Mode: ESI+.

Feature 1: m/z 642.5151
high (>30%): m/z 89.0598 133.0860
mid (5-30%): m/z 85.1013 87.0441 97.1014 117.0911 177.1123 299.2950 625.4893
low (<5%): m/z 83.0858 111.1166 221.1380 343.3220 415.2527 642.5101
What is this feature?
Tentatively CCCCCCCCCCCCCCCOCCOCCOCCOCCOCCOCCOCCOCCOCCO or a related isomer (C33H68O10, [M+NH4]+). Elutes at 699 s.
Fragment ions: 642.5101 C33H72NO10+ (precursor) | 625.4893 C33H69O10+ (NH3 lost) | 299.2950 C19H39O2+ | 177.1123 C8H17O4+ | 133.0860 C6H13O3+ | 117.0911 C6H13O2+ | 111.1166 C8H15+ | 97.1014 C7H13+ | 89.0598 C4H9O2+ | 87.0441 C4H7O2+ | 85.1013 C6H13+ | 83.0858 C6H11+
Possible structures for C33H68O10 [M+NH4]+ (probability): CCCCCCCCCCCCCCCOCCOCCOCCOCCOCCOCCOCCOCCOCCO, p=0.51 | not listed, p=0.49

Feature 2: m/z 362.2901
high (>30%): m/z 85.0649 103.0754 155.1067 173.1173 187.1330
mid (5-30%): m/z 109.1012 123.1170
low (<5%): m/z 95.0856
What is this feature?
C19H40NO5+; most likely C19H36O5 as [M+NH4]+. No structure assigned. Elutes at 653 s.
Fragment ions: 187.1330 C10H19O3+ | 173.1173 C9H17O3+ | 155.1067 C9H15O2+ | 123.1170 C9H15+ | 109.1012 C8H13+ | 103.0754 C5H11O2+ | 85.0649 C5H9O+

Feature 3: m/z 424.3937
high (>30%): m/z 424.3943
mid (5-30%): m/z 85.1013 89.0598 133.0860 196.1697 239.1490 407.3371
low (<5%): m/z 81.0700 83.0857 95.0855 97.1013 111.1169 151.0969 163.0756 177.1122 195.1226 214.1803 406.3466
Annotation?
Small ions: 133.0860 C6H13O3+, 95.0855 C7H11+, 89.0598 C4H9O2+, 85.1013 C6H13+. Possible markers: 133.0860 (polyethylene glycol unit), 89.0598 (polyethylene glycol unit). Elutes at 644 s.

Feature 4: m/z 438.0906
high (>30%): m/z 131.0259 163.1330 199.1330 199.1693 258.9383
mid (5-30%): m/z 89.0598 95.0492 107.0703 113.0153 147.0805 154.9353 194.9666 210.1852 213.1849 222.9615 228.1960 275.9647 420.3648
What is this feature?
Small ions: 163.1330 C8H19O3+, 107.0703 C4H11O3+, 95.0492 C6H7O+, 89.0598 C4H9O2+. Possible markers: 89.0598 (polyethylene glycol unit). Elutes at 634 s.

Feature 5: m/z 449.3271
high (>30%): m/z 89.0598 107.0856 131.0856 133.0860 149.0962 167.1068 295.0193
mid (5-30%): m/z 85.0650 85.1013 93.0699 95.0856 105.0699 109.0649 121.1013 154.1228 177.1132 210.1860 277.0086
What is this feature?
Small ions: 167.1068 C10H15O2+, 154.1228 C9H16NO+, 149.0962 C10H13O+, 133.0860 C6H13O3+, 131.0856 C10H11+, 121.1013 C9H13+, 109.0649 C7H9O+, 107.0856 C8H11+, 105.0699 C8H9+, 95.0856 C7H11+, 93.0699 C7H9+, 89.0598 C4H9O2+, 85.1013 C6H13+, 85.0650 C5H9O+. Possible markers: 133.0860 (polyethylene glycol unit), 89.0598 (polyethylene glycol unit). Elutes at 617 s.

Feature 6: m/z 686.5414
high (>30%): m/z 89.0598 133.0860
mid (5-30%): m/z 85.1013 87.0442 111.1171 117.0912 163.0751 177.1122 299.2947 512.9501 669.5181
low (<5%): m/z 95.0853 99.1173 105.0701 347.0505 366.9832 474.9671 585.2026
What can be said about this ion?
Tentatively CCCCCCCCCCCCCCCOCCOCCOCCOCCOCCOCCOCCOCCOCCOCCO or a related isomer (C35H72O11, [M+NH4]+). Elutes at 699 s.
Fragment ions: 299.2947 C19H39O2+ | 177.1122 C8H17O4+ | 163.0751 C10H11O2+ | 133.0860 C6H13O3+ | 117.0912 C6H13O2+ | 111.1171 C8H15+ | 105.0701 C8H9+ | 99.1173 C7H15+ | 95.0853 C7H11+ | 89.0598 C4H9O2+ | 87.0442 C4H7O2+ | 85.1013 C6H13+
Possible structures for C35H72O11 [M+NH4]+ (probability): CCCCCCCCCCCCCCCOCCOCCOCCOCCOCCOCCOCCOCCOCCOCCO, p=0.61 | not listed, p=0.39

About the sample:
Source given for the study: environmental samples
MS platform: Q Exactive
Study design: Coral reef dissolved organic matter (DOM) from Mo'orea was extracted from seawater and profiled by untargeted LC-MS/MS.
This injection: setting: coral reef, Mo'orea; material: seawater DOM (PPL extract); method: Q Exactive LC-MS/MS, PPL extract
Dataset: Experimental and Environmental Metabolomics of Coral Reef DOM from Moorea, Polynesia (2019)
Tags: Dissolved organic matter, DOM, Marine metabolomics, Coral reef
